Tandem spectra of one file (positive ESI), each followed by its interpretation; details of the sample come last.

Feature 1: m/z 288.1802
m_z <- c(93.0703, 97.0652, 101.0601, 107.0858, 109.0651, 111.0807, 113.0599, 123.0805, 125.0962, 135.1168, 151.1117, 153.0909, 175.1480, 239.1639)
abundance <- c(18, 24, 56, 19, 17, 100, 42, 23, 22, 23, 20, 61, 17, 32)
assignment <- c("C7H9+", "C6H9O+", "C5H9O2+", "C8H11+", "C7H9O+", "C7H11O+", "C6H9O2+", NA, "C8H13O+", "C10H15+", "C10H15O+", "C9H13O2+", "C13H19+", NA)
Interpretation: C14H26NO5+; most likely C14H22O5 as [M+NH4]+. No structure assigned. Confidence 0.86. RT = 506 s

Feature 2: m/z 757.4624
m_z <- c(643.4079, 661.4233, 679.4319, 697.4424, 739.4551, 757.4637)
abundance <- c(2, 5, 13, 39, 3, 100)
assignment <- c(NA, "C40H57N2O6+", "C40H59N2O7+", "C40H61N2O8+", "C42H63N2O9+", "C42H65N2O10+ precursor")
Interpretation: C42H65N2O10+; most likely C42H64N2O10 as [M+H]+. No structure assigned. Confidence 0.71. RT = 506 s.
Possible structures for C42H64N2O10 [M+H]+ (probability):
CNCCNCC1(O)C2OC(=O)C=C2C2C(CC3(O)C2(C)CCC2C3(O)CC3CC(C(C)C4CCCC4)CCC4C(O)CCC2(C=O)C34OC(C)=O)C1O (in silico): 5%
CNCCNCC1(O)C2OC(=O)C=C2C2C(CC3(OC(C)=O)C2(C)CCC2C3(O)CC3CC(C(C)C4CCCC4)CCC4C(O)CCC2(C=O)C34O)C1O (in silico): 3%
CNCCNCC1(O)C2OC(=O)C=C2C2C(CC3(O)C2(C)CCC2C3(O)CC3CC(C(C)C4CCCC4)CCC4C(OC(C)=O)CCC2(C=O)C34O)C1O (in silico): 3%
not listed: 89%

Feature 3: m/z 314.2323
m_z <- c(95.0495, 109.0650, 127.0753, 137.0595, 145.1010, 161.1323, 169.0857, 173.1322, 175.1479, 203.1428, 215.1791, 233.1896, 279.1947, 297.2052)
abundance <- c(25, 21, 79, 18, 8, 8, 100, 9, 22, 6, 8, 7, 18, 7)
assignment <- c("C6H7O+", "C7H9O+", "C7H11O2+", "C8H9O2+", "C11H13+", "C12H17+", "C9H13O3+", NA, NA, "C14H19O+", "C16H23+", "C16H25O+", "C17H27O3+", NA)
Interpretation: C17H32NO4+; most likely C17H28O4 as [M+NH4]+. No structure assigned. Confidence 0.90. RT = 518 s

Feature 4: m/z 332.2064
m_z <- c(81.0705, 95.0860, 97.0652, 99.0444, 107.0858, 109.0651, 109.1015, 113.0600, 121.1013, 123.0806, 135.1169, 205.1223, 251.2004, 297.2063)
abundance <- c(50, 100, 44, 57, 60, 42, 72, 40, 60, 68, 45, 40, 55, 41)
assignment <- c("C6H9+", "C7H11+", "C6H9O+", "C5H7O2+", "C8H11+", "C7H9O+", "C8H13+", "C6H9O2+", NA, NA, "C10H15+", "C13H17O2+", NA, NA)
Interpretation: C16H30NO6+; most likely C16H26O6 as [M+NH4]+. No structure assigned. Confidence 0.85. RT = 519 s

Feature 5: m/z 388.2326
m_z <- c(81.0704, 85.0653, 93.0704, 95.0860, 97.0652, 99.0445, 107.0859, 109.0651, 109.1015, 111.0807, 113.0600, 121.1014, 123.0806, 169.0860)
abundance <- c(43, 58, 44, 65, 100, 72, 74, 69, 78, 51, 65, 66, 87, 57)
assignment <- c("C6H9+", "C5H9O+", "C7H9+", "C7H11+", "C6H9O+", "C5H7O2+", "C8H11+", "C7H9O+", "C8H13+", "C7H11O+", "C6H9O2+", NA, NA, "C9H13O3+")
Interpretation: Tentative composition C19H34NO7+. Confidence 0.80. RT = 524 s

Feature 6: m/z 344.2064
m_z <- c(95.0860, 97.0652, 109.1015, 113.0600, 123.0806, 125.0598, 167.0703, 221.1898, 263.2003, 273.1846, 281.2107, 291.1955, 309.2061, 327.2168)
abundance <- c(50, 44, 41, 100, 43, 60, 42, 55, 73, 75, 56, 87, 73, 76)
assignment <- c("C7H11+", "C6H9O+", "C8H13+", "C6H9O2+", NA, "C7H9O2+", "C9H11O3+", "C15H25O+", NA, NA, NA, NA, NA, NA)
Interpretation: C17H30NO6+; most likely C17H26O6 as [M+NH4]+. No structure assigned. A better scan would help confirm this. Confidence 0.80. RT = 524 s

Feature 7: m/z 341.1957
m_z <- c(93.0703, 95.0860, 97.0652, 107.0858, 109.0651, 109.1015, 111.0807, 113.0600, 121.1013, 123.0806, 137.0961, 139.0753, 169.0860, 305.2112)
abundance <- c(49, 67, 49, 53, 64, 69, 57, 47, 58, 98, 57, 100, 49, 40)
assignment <- c("C7H9+", "C7H11+", "C6H9O+", "C8H11+", "C7H9O+", "C8H13+", "C7H11O+", "C6H9O2+", NA, NA, NA, "C8H11O2+", "C9H13O3+", NA)
Interpretation: Tentative composition C18H29O6+. Confidence 0.78. RT = 530 s

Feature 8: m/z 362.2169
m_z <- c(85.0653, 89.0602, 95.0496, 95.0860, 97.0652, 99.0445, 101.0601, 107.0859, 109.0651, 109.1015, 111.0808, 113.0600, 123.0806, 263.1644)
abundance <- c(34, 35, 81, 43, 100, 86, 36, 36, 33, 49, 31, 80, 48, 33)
assignment <- c("C5H9O+", "C4H9O2+", "C6H7O+", "C7H11+", "C6H9O+", "C5H7O2+", "C5H9O2+", "C8H11+", "C7H9O+", "C8H13+", "C7H11O+", "C6H9O2+", NA, "C16H23O3+")
Interpretation: C17H32NO7+; most likely C17H28O7 as [M+NH4]+. No structure assigned. Confidence 0.82. RT = 530 s

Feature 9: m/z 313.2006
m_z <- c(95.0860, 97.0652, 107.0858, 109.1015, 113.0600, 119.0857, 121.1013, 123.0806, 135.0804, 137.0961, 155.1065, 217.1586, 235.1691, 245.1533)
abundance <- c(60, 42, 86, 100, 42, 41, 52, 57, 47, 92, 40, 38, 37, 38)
assignment <- c("C7H11+", "C6H9O+", "C8H11+", "C8H13+", "C6H9O2+", "C9H11+", NA, NA, "C9H11O+", NA, "C9H15O2+", "C15H21O+", "C15H23O2+", "C16H21O2+")
Interpretation: C17H29O5+; most likely C17H28O5 as [M+H]+. No structure assigned. Confidence 0.80. RT = 531 s

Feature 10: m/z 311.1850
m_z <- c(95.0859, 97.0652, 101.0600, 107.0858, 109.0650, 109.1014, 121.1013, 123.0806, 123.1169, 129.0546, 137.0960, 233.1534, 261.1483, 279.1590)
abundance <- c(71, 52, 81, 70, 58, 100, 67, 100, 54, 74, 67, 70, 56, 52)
assignment <- c("C7H11+", "C6H9O+", "C5H9O2+", "C8H11+", "C7H9O+", "C8H13+", NA, NA, "C9H15+", "C6H9O3+", NA, "C15H21O2+", "C16H21O3+", "C16H23O4+")
Interpretation: Composition C17H27O5+; not identified further. A better scan would help confirm this. Confidence 0.97. RT = 531 s

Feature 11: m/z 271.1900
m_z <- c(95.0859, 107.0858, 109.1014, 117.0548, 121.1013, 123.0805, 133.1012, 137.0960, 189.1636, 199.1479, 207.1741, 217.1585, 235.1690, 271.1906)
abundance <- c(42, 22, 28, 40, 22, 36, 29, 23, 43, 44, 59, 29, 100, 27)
assignment <- c("C7H11+", "C8H11+", "C8H13+", "C5H9O3+", NA, NA, NA, NA, "C14H21+", "C15H19+", "C14H23O+", "C15H21O+", "C15H23O2+", "C15H27O4+ precursor")
Interpretation: C15H27O4+; most likely C15H26O4 as [M+H]+. No structure assigned. Confidence 0.82. RT = 533 s

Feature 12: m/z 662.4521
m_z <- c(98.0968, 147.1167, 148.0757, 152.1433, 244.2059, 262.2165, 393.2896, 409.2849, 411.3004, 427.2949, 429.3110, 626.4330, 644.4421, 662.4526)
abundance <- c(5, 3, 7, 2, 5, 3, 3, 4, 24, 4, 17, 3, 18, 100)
assignment <- c("C6H12N+", "C11H15+", "C9H10NO+", "C10H18N+", "C17H26N+", "C17H28NO+", "C26H37N2O+", "C26H37N2O2+", "C26H39N2O2+", "C26H39N2O3+", "C26H41N2O3+", "C40H56N3O3+", "C40H58N3O4+", "C40H60N3O5+ precursor")
Interpretation: Tentative composition C40H60N3O5+. Confidence 0.81. RT = 535 s

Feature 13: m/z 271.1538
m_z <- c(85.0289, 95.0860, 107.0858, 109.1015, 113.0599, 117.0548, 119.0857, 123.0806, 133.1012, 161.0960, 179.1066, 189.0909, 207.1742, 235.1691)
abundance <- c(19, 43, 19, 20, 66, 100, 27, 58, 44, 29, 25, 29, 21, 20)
assignment <- c("C4H5O2+", "C7H11+", "C8H11+", "C8H13+", "C6H9O2+", "C5H9O3+", "C9H11+", NA, NA, "C11H13O+", "C11H15O2+", "C12H13O2+", NA, NA)
Interpretation: C14H23O5+; most likely C14H22O5 as [M+H]+. No structure assigned. Confidence 0.82. RT = 536 s

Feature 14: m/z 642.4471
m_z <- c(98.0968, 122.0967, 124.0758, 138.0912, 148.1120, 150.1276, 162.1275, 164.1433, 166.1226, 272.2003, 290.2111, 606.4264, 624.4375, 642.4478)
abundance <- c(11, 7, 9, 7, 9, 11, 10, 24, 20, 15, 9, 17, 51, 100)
assignment <- c("C6H12N+", "C8H12N+", "C7H10NO+", "C8H12NO+", "C10H14N+", "C10H16N+", "C11H16N+", "C11H18N+", "C10H16NO+", "C18H26NO+", "C18H28NO2+", "C37H56N3O4+", "C37H58N3O5+", "C37H60N3O6+ precursor")
Interpretation: Tentative composition C37H60N3O6+. Confidence 0.54. RT = 538 s

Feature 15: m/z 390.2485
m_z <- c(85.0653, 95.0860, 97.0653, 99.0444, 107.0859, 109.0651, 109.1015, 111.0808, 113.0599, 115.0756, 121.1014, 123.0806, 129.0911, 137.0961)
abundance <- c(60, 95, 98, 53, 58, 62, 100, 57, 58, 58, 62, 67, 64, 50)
assignment <- c("C5H9O+", "C7H11+", "C6H9O+", "C5H7O2+", "C8H11+", "C7H9O+", "C8H13+", "C7H11O+", "C6H9O2+", "C6H11O2+", NA, NA, "C7H13O2+", NA)
Interpretation: C19H36NO7+; most likely C19H32O7 as [M+NH4]+. No structure assigned. Confidence 0.88. RT = 544 s

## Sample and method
Source given for the study: environmental samples
Instrument: Q Exactive
This injection: setting: California Current Ecosystem, open ocean; material: seawater dissolved organic matter; extract: solid-phase extraction, PPL cartridge
Data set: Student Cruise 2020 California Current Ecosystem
Keywords: DOM, Ocean, CCE
